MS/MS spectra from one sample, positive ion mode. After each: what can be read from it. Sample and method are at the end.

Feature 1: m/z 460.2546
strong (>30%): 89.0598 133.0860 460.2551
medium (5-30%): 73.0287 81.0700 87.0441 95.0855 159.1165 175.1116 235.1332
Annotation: Ion C22H38NO9+, likely [M+NH4]+ of C22H34O9; structure open. This scan alone may not settle the call. Estimated probability 0.70. Retention 4.5 min.
Peaks: 73.0287 = C3H5O2+; 81.0700 = C6H9+; 87.0441 = C4H7O2+; 89.0598 = C4H9O2+; 95.0855 = C7H11+; 159.1165 = C12H15+; 175.1116 = C12H15O+; 235.1332 = C14H19O3+; 460.2551 = C22H38NO9+ (precursor)

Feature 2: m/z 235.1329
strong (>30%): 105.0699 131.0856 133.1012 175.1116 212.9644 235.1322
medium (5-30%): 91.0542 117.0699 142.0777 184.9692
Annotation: The ion is C14H19O3+. Estimated probability 0.99. Retention 4.5 min.
Peaks: 91.0542 = C7H7+; 105.0699 = C8H9+; 117.0699 = C9H9+; 131.0856 = C10H11+; 142.0777 = C11H10+•; 175.1116 = C12H15O+ loss of C2H4O2; 235.1322 = C14H19O3+ (precursor)

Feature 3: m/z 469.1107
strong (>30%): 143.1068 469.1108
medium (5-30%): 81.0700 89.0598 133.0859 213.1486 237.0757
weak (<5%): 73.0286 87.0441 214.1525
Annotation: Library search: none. Tentative formulas, best first: C24H21O10+ 0.20; C22H22NaO10+ 0.14. Fragments with one fitting formula: 89.0598 C4H9O2+, 81.0700 C6H9+. Retention 4.5 min.

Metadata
Organism or sample type: Homo sapiens
MS platform: Q Exactive
Study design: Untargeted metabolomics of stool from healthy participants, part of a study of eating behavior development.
Sample metadata: extract: ethanol-water (9:1); method: C18 RP-UHPLC, Q Exactive, positive mode; material: stool; clinical group: healthy
Study: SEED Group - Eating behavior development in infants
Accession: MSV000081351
